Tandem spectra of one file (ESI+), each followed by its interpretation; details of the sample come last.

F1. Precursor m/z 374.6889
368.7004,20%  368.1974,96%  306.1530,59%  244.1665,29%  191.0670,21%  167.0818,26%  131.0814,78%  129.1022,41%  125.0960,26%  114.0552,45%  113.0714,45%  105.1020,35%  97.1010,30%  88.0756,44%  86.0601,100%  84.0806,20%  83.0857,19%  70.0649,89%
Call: Low-mass fragments fit 167.0818 C8H11N2O2+, 131.0814 C5H11N2O2+, 129.1022 C6H13N2O+, 125.0960 C8H13O+, 114.0552 C5H8NO2+, 113.0714 C5H9N2O+, 105.1020 C4H13N2O+, 97.1010 C7H13+, 88.0756 C4H10NO+, 86.0601 C4H8NO+, 84.0806 C5H10N+, 83.0857 C6H11+, 70.0649 C4H8N+. Retention time: 2.0 min.

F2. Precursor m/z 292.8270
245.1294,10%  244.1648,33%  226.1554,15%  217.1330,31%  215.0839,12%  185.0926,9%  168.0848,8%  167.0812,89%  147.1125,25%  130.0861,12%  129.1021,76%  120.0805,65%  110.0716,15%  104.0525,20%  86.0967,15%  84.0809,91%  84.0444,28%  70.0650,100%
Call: Low-mass fragments fit 86.0967 C5H12N+, 84.0809 C5H10N+, 84.0444 C4H6NO+, 70.0650 C4H8N+. Retention time: 2.5 min.

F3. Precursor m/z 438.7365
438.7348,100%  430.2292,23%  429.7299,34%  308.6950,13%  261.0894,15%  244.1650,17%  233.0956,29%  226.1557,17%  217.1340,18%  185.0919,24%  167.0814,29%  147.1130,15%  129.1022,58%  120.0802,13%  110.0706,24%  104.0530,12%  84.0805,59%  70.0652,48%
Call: Low-mass fragments fit 167.0814 C8H11N2O2+, 147.1130 C6H15N2O2+, 129.1022 C6H13N2O+, 110.0706 C5H8N3+, 84.0805 C5H10N+, 70.0652 C4H8N+. Retention time: 2.5 min.

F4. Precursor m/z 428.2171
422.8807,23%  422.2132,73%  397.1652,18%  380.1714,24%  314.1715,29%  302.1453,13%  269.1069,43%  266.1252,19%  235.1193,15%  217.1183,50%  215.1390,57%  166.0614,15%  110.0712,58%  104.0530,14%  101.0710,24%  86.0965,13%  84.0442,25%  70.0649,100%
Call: Low-mass fragments fit 110.0712 C5H8N3+, 101.0710 C4H9N2O+, 86.0965 C5H12N+, 84.0442 C4H6NO+, 70.0649 C4H8N+. Retention time: 2.6 min.

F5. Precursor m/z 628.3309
628.3304,61% [C27H46N7O10+ (precursor)]  416.2227,20%  415.2192,100% [C18H31N4O7+]  302.1427,12%  284.1243,40%  256.1297,10%  244.1306,17% [C11H14N7+]  243.1339,21% [C11H19N2O4+]  229.1548,11% [C11H21N2O3+]  197.1293,9%  187.0723,13% [C8H7N6+]  186.1239,29% [C8H16N3O2+]  169.0976,9% [C8H13N2O2+]  155.0817,54% [C7H11N2O2+]  127.0870,15% [C6H11N2O+]  86.0965,9% [C5H12N+]  72.0806,7% [C4H10N+]  70.0649,36% [C4H8N+]
Call: Likely formula C27H45N7O10 ([M+H]+, ion C27H46N7O10+). Class: Carboxylic acids and derivatives. (p = 0.89). Retention time: 3.3 min.

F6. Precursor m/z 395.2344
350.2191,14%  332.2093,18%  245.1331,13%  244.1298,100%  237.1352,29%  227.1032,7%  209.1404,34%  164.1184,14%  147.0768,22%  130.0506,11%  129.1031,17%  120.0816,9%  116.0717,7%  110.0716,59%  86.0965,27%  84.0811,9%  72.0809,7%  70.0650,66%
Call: Low-mass fragments fit 164.1184 C9H14N3+, 147.0768 C5H11N2O3+, 86.0965 C5H12N+, 84.0811 C5H10N+, 72.0809 C4H10N+, 70.0650 C4H8N+. Retention time: 3.4 min.

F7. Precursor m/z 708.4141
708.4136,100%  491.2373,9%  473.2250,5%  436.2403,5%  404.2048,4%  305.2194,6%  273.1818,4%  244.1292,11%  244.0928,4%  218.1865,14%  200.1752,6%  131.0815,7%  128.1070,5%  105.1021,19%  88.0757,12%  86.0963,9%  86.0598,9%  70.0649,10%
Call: Low-mass fragments fit 131.0815 C5H11N2O2+, 128.1070 C7H14NO+, 105.1021 C4H13N2O+, 88.0757 C4H10NO+, 86.0963 C5H12N+, 86.0598 C4H8NO+, 70.0649 C4H8N+. Retention time: 4.2 min.

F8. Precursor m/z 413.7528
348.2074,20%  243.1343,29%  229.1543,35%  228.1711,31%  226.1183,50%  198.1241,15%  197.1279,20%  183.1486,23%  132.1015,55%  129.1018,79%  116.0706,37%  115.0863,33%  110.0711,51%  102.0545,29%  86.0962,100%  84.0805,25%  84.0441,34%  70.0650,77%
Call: Low-mass fragments fit 132.1015 C6H14NO2+, 129.1018 C6H13N2O+, 116.0706 C5H10NO2+, 115.0863 C5H11N2O+, 110.0711 C5H8N3+, 102.0545 C4H8NO2+, 86.0962 C5H12N+, 84.0805 C5H10N+, 84.0441 C4H6NO+, 70.0650 C4H8N+. Retention time: 4.2 min.

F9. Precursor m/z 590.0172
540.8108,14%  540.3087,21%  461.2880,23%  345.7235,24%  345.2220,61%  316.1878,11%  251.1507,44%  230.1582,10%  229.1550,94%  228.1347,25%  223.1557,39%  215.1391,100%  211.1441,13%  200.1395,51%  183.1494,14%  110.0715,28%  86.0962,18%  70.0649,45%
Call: Low-mass fragments fit 110.0715 C5H8N3+, 86.0962 C5H12N+, 70.0649 C4H8N+. Retention time: 4.6 min.

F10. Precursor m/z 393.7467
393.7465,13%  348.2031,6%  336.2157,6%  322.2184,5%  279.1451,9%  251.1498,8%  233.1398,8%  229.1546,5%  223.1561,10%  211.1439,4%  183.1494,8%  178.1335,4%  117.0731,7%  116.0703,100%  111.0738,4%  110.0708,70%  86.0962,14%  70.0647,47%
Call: Low-mass fragments fit 116.0703 C5H10NO2+, 110.0708 C5H8N3+, 86.0962 C5H12N+, 70.0647 C4H8N+. Retention time: 5.1 min.

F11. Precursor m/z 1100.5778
1100.5781,100% [C55H78N11O13+ (precursor)]  871.4717,5%  839.4486,6%  838.4462,13%  609.3405,13%  595.3281,23%  594.3255,78%  577.3002,5%  440.2499,5%  399.2034,5%  366.2213,9%  365.2181,47%  360.1916,8%  337.2231,23% [C17H29N4O3+]  263.1390,7% [C14H19N2O3+]  245.1284,7% [C14H17N2O2+]  230.1134,16% [C9H16N3O4+]  217.1333,5% [C13H17N2O+]
Call: Ion formula C55H78N11O13+; adduct and structure open. Class: Carboxylic acids and derivatives. (p = 0.98). Retention time: 5.2 min.

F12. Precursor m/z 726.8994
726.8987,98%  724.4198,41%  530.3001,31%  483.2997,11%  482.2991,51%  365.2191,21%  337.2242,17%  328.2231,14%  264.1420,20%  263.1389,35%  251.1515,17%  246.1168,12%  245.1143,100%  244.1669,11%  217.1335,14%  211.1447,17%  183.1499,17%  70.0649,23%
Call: Low-mass fragments fit 70.0649 C4H8N+. Retention time: 5.2 min.

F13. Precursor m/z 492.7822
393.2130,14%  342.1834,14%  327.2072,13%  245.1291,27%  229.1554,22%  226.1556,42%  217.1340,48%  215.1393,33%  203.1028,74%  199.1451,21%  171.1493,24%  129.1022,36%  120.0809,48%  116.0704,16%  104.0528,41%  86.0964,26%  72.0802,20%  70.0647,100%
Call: Low-mass fragments fit 171.1493 C9H19N2O+, 129.1022 C6H13N2O+, 116.0704 C5H10NO2+, 86.0964 C5H12N+, 72.0802 C4H10N+, 70.0647 C4H8N+. Retention time: 5.2 min.

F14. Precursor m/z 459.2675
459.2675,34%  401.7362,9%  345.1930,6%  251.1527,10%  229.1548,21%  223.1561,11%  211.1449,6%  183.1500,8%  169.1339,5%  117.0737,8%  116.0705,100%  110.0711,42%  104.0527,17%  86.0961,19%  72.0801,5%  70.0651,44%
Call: Low-mass fragments fit 169.1339 C9H17N2O+, 116.0705 C5H10NO2+, 110.0711 C5H8N3+, 86.0961 C5H12N+, 72.0801 C4H10N+, 70.0651 C4H8N+. Retention time: 5.6 min.

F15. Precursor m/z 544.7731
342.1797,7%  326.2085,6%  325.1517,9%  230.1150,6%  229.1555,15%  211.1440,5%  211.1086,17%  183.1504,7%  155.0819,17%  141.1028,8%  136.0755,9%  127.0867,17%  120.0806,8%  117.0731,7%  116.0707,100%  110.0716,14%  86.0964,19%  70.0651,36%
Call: Low-mass fragments fit 155.0819 C7H11N2O2+, 136.0755 C8H10NO+, 127.0867 C6H11N2O+, 116.0707 C5H10NO2+, 86.0964 C5H12N+, 70.0651 C4H8N+. Retention time: 6.4 min.

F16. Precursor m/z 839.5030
839.5020,100% [C43H67N8O9+ (precursor)]  837.9538,9%  837.4507,15%  836.9483,11%  423.2972,8%  399.2039,10% [C22H23N8+]  310.2134,48%  302.1507,12%  284.1405,10% [C18H20O3+•]  245.1158,27% [C13H15N3O2+•]  230.1138,8%  229.1545,9% [C11H21N2O3+]  217.1338,12% [C13H17N2O+]  211.1447,44% [C11H19N2O2+]  183.1493,29%  155.0816,22% [C7H11N2O2+]  127.0867,9% [C6H11N2O+]  70.0650,15% [C4H8N+]
Call: Likely formula C43H66N8O9 ([M+H]+, ion C43H67N8O9+). (p = 0.78). Retention time: 6.6 min.

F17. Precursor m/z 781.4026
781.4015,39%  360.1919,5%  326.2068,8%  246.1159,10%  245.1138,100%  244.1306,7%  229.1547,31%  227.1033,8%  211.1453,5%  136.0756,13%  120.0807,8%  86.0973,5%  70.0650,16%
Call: Low-mass fragments fit 136.0756 C8H10NO+, 70.0650 C4H8N+. Retention time: 6.8 min.

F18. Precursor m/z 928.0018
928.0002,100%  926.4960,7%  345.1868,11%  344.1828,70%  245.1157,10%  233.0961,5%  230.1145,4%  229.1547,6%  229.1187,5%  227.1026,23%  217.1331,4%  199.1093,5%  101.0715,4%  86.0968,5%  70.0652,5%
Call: Low-mass fragments fit 101.0715 C4H9N2O+, 86.0968 C5H12N+, 70.0652 C4H8N+. Retention time: 7.0 min.

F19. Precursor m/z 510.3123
510.3104,57% [C33H40N3O2+ (precursor)]  249.1680,7%  248.1653,59%  137.0424,7%  136.0395,79% [C7H6NO2+]  133.0839,7%  132.0809,100% [C9H10N+]  117.0564,3%
Call: Likely Cyasorb, CCCCCCCCOc1ccc(-c2nc(-c3ccc(C)cc3C)nc(-c3ccc(C)cc3C)n2)c(O)c1 (C33H39N3O2, [M+H]+). (p = 0.81). Retention time: 20.9 min.
Ranked candidates for C33H39N3O2 [M+H]+: 81% Cyasorb, CCCCCCCCOc1ccc(-c2nc(-c3ccc(C)cc3C)nc(-c3ccc(C)cc3C)n2)c(O)c1 | 3% CCCCC(CC)COc1ccc(-c2nc(-c3ccc(C)cc3C)nc(-c3ccc(C)cc3C)n2)c(O)c1 | 16% something else

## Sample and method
Species: Burkholderia
Acquired on: impact
Run details: extract: solid-phase extraction; medium: LB; time: 48 h
Dataset: Burkholderia trimethoprim LB
